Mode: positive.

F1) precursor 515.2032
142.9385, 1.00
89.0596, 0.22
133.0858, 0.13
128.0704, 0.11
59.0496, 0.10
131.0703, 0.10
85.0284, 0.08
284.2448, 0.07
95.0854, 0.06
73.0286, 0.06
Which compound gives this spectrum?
Fragments with one fitting formula: 131.0703 C6H11O3+, 95.0854 C7H11+, 89.0596 C4H9O2+, 85.0284 C4H5O2+, 73.0286 C3H5O2+, 59.0496 C3H7O+. Possible markers: 89.0596 (polyethylene glycol unit). Elutes at 270 s.

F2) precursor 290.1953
153.1273, 1.00 = C10H17O+
71.0494, 0.64 = C4H7O+
95.0854, 0.60 = C7H11+
135.1167, 0.59 = C10H15+
213.1483, 0.28 = C12H21O3+ (C2H7NO2 lost)
107.0854, 0.20 = C8H11+
93.0698, 0.14 = C7H9+
109.1011, 0.13 = C8H13+
83.0855, 0.09 = C6H11+
81.0699, 0.08 = C6H9+
Identity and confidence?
C14H28NO5+; most likely C14H24O5 as [M+NH4]+. No structure assigned. Elutes at 271 s.

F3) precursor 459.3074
459.3079, 1.00 = C26H44NaO5+ precursor
74.0602, 0.11
89.0597, 0.10
133.0859, 0.05
165.0907, 0.04 = C10H13O2+
95.0856, 0.02 = C7H11+
109.1012, 0.02 = C8H13+
81.0700, 0.02 = C6H9+
73.0285, 0.02 = C3H5O2+
107.0854, 0.02 = C8H11+
Identity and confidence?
C26H44NaO5+; most likely C26H44O5 as [M+Na]+. No structure assigned. This ion alone may not settle the call. Elutes at 272 s.

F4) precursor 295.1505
295.1507, 1.00 = C14H24NaO5+ precursor
235.1303, 0.52 = C12H20NaO3+ (C2H4O2 lost)
153.1272, 0.26 = C10H17O+
71.0493, 0.23 = C4H7O+
135.1167, 0.19 = C10H15+
95.0854, 0.15 = C7H11+
175.1094, 0.07 = C10H16NaO+
107.0855, 0.07 = C8H11+
254.1532, 0.06
93.0698, 0.05 = C7H9+
Identity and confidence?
C14H24NaO5+; most likely C14H24O5 as [M+Na]+. No structure assigned. This scan alone may not settle the call. Elutes at 272 s.

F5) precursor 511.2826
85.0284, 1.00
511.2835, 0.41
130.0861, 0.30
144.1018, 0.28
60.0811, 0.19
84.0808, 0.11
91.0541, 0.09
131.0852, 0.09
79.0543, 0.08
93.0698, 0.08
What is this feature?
Fragments with one fitting formula: 131.0852 C10H11+, 93.0698 C7H9+, 91.0541 C7H7+, 85.0284 C4H5O2+, 84.0808 C5H10N+, 79.0543 C6H7+, 60.0811 C3H10N+. Possible markers: 85.0284 (the acylcarnitine marker). Formula candidates: C26H43N2O6S+ (score 0.33, explains 100%). Elutes at 273 s.

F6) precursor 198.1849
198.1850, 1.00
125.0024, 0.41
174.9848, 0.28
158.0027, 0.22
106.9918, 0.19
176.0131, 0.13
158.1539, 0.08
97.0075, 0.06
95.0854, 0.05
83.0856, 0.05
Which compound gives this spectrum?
Ion formula probably C12H24NO+. Much of the strong signal is not assigned to this ion. Elutes at 273 s.

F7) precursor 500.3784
59.0495, 1.00 = C3H7O+
117.0909, 0.38 = C6H13O2+
175.1328, 0.13 = C9H19O3+
57.0339, 0.06 = C3H5O+
233.1746, 0.04 = C12H25O4+
115.0753, 0.03
447.3469, 0.03
89.0597, 0.02
What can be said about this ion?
Likely PPG (8), CC(O)COC(C)COC(C)COC(C)COC(C)COC(C)COC(C)COC(C)CO (C24H50O9, [M+NH4]+). Elutes at 273 s.
Structure candidates for C24H50O9 [M+NH4]+, most likely first: PPG (8), CC(O)COC(C)COC(C)COC(C)COC(C)COC(C)COC(C)COC(C)CO 72% | CC(O)COC(C)COC(C)COC(C)COCC(C)OCC(C)OCC(C)OCC(C)O 6% | none of these 22%

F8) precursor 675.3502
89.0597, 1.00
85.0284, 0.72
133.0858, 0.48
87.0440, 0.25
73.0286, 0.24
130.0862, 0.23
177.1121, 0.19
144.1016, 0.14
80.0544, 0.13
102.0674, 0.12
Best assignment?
Fragments with one fitting formula: 89.0597 C4H9O2+, 87.0440 C4H7O2+, 85.0284 C4H5O2+, 73.0286 C3H5O2+. Possible markers: 89.0597 (polyethylene glycol unit). Elutes at 274 s.

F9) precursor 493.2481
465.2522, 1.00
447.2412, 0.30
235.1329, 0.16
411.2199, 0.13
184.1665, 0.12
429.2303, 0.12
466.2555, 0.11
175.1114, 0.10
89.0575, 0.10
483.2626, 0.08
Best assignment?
Precursor loses CO to 465.2522, CH2O2 to 447.2412. Elutes at 274 s.

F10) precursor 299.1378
299.1382, 1.00 = C17H19N2O3+ precursor
271.1436, 0.22 = C16H19N2O2+ (CO lost)
281.2254, 0.15
161.1324, 0.13
85.0648, 0.09 = C5H9O+
81.0699, 0.07 = C6H9+
95.0855, 0.06 = C7H11+
284.1147, 0.06 = C16H16N2O3+•
212.1302, 0.06 = C14H16N2+•
159.1168, 0.06 = C12H15+
Which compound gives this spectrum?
Ion formula probably C17H19N2O3+. This spectrum alone may not be enough to confirm it. Elutes at 274 s.

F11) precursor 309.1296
309.1304, 1.00 = C14H22NaO6+ precursor
249.1095, 0.28 = C12H18NaO4+ (C2H4O2 lost)
107.0855, 0.16 = C8H11+
85.0285, 0.11 = C4H5O2+
79.0544, 0.08 = C6H7+
286.9318, 0.06
81.0699, 0.05 = C6H9+
105.0699, 0.04 = C8H9+
95.0854, 0.03 = C7H11+
299.0635, 0.03
What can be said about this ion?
Ion formula probably C14H22NaO6+. Elutes at 274 s.

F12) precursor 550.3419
89.0597, 1.00
133.0858, 0.46
73.0286, 0.40 = C3H5O2+
87.0442, 0.28 = C4H7O2+
102.0674, 0.18
81.0700, 0.16 = C6H9+
177.1123, 0.16
80.0545, 0.14
95.0855, 0.12 = C7H11+
429.2315, 0.12
Best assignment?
Ion formula probably C27H52NO8S+. This ion alone may not settle the call. Elutes at 275 s.

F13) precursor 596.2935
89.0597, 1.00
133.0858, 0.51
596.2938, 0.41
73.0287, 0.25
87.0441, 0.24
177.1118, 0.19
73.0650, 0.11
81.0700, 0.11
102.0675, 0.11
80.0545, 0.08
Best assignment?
Fragments with one fitting formula: 89.0597 C4H9O2+, 87.0441 C4H7O2+, 81.0700 C6H9+, 73.0650 C4H9O+, 73.0287 C3H5O2+. Possible markers: 89.0597 (polyethylene glycol unit). Elutes at 276 s.

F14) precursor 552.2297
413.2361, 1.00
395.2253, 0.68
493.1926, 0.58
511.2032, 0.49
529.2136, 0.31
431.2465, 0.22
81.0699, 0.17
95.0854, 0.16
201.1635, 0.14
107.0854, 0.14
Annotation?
Fragments with one fitting formula: 107.0854 C8H11+, 95.0854 C7H11+, 81.0699 C6H9+. Formula candidates: C28H39KN3O4S+ (score 0.46, explains 94%). Elutes at 276 s.

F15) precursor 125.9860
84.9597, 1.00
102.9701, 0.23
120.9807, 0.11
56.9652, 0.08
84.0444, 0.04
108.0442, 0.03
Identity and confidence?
Likely calcium adduct ion: CaC3H4NO2+. Elutes at 277 s.

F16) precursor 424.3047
353.2473, 1.00 = C24H33O2+ (H9NO3 lost)
371.2581, 0.34 = C24H35O3+ (2 H2O + NH3 lost)
389.2687, 0.33 = C24H37O4+ (H2O + NH3 lost)
243.1376, 0.31
335.2364, 0.29 = C24H31O+ (H11NO4 lost)
307.2410, 0.28 = C23H31+
85.0284, 0.17 = C4H5O2+
271.1686, 0.11
213.1636, 0.11 = C16H21+
407.2792, 0.11 = C24H39O5+ (NH3 lost)
Which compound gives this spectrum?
[M+NH4]+ of C24H38O5; best candidate, uncertain: 3-alpha-7-beta-12-keto, CC(CCC(=O)O)C1CCC2C3C(O)CC4CC(O)CCC4(C)C3CC(=O)C12C. Elutes at 277 s.
Structure candidates for C24H38O5 [M+NH4]+, most likely first: 3-alpha-7-beta-12-keto, CC(CCC(=O)O)C1CCC2C3C(O)CC4CC(O)CCC4(C)C3CC(=O)C12C 55% | none of these 45%

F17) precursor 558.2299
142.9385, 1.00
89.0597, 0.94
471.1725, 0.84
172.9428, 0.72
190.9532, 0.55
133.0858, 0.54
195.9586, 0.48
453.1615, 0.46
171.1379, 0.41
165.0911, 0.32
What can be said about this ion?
Fragments with one fitting formula: 89.0597 C4H9O2+. Possible markers: 89.0597 (polyethylene glycol unit). Elutes at 277 s.

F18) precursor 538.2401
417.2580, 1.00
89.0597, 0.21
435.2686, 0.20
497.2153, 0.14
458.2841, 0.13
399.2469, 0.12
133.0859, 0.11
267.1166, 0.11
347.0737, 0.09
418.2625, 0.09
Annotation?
Precursor loses SO3 to 458.2841. Fragments with one fitting formula: 89.0597 C4H9O2+. Possible markers: 89.0597 (polyethylene glycol unit). Elutes at 278 s.

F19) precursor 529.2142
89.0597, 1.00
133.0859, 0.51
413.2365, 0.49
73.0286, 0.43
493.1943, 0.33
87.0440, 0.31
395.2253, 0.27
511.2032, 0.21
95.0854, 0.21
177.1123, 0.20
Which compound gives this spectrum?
Precursor loses H2O to 511.2032, 2 H2O to 493.1943. Formula candidates: C21H37O15+ (score 0.70, explains 94%); C20H38N2O12P+ (score 0.12, explains 100%). If right, neutral C21H36O15, [M+H]+. If C21H37O15+: fragments: 511.2032 C21H35O14+, 413.2365 C18H37O10+, 395.2253 C18H35O9+, 177.1123 C8H17O4+, 95.0854 C7H11+, 89.0597 C4H9O2+, 87.0440 C4H7O2+, 73.0286 C3H5O2+. Elutes at 278 s.

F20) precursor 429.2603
133.0647, 1.00 = C9H9O+
429.2592, 0.90 = C24H38NaO5+ precursor
85.0284, 0.12 = C4H5O2+
89.0596, 0.12
93.0698, 0.08 = C7H9+
95.0853, 0.08 = C7H11+
81.0700, 0.07 = C6H9+
107.0854, 0.07 = C8H11+
133.0853, 0.06
60.0811, 0.05
Best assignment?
Ion formula probably C24H38NaO5+. Elutes at 279 s.

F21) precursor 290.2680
290.2682, 1.00 = C16H36NO3+ precursor
228.2320, 0.51 = C14H30NO+ (C2H6O2 lost)
88.0756, 0.10 = C4H10NO+
102.0912, 0.07 = C5H12NO+
153.1273, 0.05 = C10H17O+
70.0653, 0.04 = C4H8N+
272.2579, 0.04 = C16H34NO2+ (H2O lost)
229.2353, 0.03
135.1166, 0.02 = C10H15+
95.0854, 0.02 = C7H11+
Which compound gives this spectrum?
[M+H]+ of C16H35NO3; probably 2-[decyl-[2-(2-hydroxyethoxy)ethyl]amino]ethanol, CCCCCCCCCCN(CCO)CCOCCO or a near isomer. Elutes at 279 s.
Structure candidates for C16H35NO3 [M+H]+, most likely first: 2-[decyl-[2-(2-hydroxyethoxy)ethyl]amino]ethanol, CCCCCCCCCCN(CCO)CCOCCO 73% | none of these 27%

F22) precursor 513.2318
513.2300, 1.00 = C23H38NaO11+ precursor
83.0492, 0.84 = C5H7O+
85.0284, 0.82 = C4H5O2+
453.2082, 0.65 = C21H34NaO9+ (C2H4O2 lost)
147.1167, 0.54 = C11H15+
191.1428, 0.49 = C13H19O+
145.1012, 0.42 = C11H13+
131.0853, 0.38 = C10H11+
337.2342, 0.36 = C18H34NaO4+
81.0699, 0.30 = C6H9+
What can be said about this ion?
Ion formula probably C23H38NaO11+. This ion alone may not settle the call. Elutes at 280 s.

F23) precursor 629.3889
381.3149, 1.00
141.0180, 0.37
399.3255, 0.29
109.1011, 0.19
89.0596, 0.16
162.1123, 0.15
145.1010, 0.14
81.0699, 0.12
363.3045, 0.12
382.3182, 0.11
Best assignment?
C33H57O11+; most likely C33H56O11 as [M+H]+. No structure assigned. Much of the strong signal is not assigned to this ion. Elutes at 280 s.

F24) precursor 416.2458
416.2462, 1.00 = C21H38NO5S+ precursor
169.1044, 0.71 = C10H17S+
85.0284, 0.39 = C4H5O2+
87.0263, 0.28 = C4H7S+
113.0418, 0.24 = C6H9S+
60.0812, 0.21 = C3H10N+
130.0861, 0.20 = C6H12NO2+
339.1623, 0.18 = C18H27O4S+ (C3H11NO lost)
213.1307, 0.13 = C12H21OS+
135.1166, 0.11 = C10H15+
Which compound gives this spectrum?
Ion formula probably C21H38NO5S+. This scan alone may not settle the call. Elutes at 281 s.

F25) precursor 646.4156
381.3149, 1.00
89.0596, 0.56 = C4H9O2+
399.3256, 0.43
133.0858, 0.29
141.0181, 0.28 = C6H5O4+
73.0286, 0.19 = C3H5O2+
109.1011, 0.16 = C8H13+
417.3363, 0.16 = C27H45O3+
85.0284, 0.16 = C4H5O2+
87.0440, 0.13 = C4H7O2+
Which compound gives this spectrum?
C33H60NO11+; most likely C33H56O11 as [M+NH4]+. No structure assigned. Elutes at 281 s.

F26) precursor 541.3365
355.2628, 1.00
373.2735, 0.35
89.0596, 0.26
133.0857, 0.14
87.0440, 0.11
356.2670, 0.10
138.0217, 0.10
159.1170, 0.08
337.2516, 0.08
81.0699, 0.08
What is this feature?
C29H49O9+; most likely C29H48O9 as [M+H]+. No structure assigned. Much of the strong signal is not assigned to this ion. Elutes at 282 s.

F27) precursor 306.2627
306.2629, 1.00 = C16H36NO4+ precursor
214.2164, 0.32 = C13H28NO+ (C3H8O3 lost)
258.2422, 0.12 = C15H32NO2+ (CH4O2 lost)
88.0756, 0.08 = C4H10NO+
86.0600, 0.05 = C4H8NO+
58.0655, 0.05 = C3H8N+
133.1009, 0.04
166.1073, 0.04 = C6H16NO4+
151.1118, 0.03 = C10H15O+
74.0602, 0.03 = C3H8NO+
Best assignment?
Ion formula probably C16H36NO4+. This scan alone may not settle the call. Elutes at 282 s.

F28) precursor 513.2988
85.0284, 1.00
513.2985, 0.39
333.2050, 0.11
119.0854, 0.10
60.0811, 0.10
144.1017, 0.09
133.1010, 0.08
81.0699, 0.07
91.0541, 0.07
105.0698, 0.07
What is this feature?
Fragments with one fitting formula: 119.0854 C9H11+, 105.0698 C8H9+, 91.0541 C7H7+, 85.0284 C4H5O2+, 81.0699 C6H9+, 60.0811 C3H10N+. Possible markers: 85.0284 (the acylcarnitine marker). Formula candidates: C26H45N2O6S+ (score 0.35, explains 100%). Elutes at 283 s.

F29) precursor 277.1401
277.1407, 1.00 = C14H22NaO4+ precursor
245.1481, 0.25
216.1360, 0.21
254.1523, 0.21 = C14H22O4+•
198.1250, 0.20
95.0855, 0.15 = C7H11+
81.0700, 0.15 = C6H9+
85.0285, 0.14 = C4H5O2+
69.0701, 0.14 = C5H9+
109.1010, 0.14 = C8H13+
Annotation?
C14H22NaO4+; most likely C14H22O4 as [M+Na]+. No structure assigned. This scan alone may not settle the call. Elutes at 283 s.

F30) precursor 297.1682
119.0854, 1.00 = C9H11+
159.1168, 0.85 = C12H15+
93.0698, 0.81 = C7H9+
95.0490, 0.78 = C6H7O+
177.1272, 0.52 = C12H17O+
131.0854, 0.44 = C10H11+
135.1166, 0.42 = C10H15+
91.0541, 0.41 = C7H7+
133.1010, 0.35
107.0854, 0.34 = C8H11+
Which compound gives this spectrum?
Ion formula probably C16H25O5+. This spectrum alone may not be enough to confirm it. Elutes at 285 s.

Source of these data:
Species: Homo sapiens
MS platform: Q Exactive
Study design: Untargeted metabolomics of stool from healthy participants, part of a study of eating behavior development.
Method: C18 RP-UHPLC, Q Exactive, positive mode
Extract: ethanol-water (9:1)
Material: stool
Clinical group: healthy
Dataset: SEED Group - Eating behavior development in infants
Tags: Metabolomics
MassIVE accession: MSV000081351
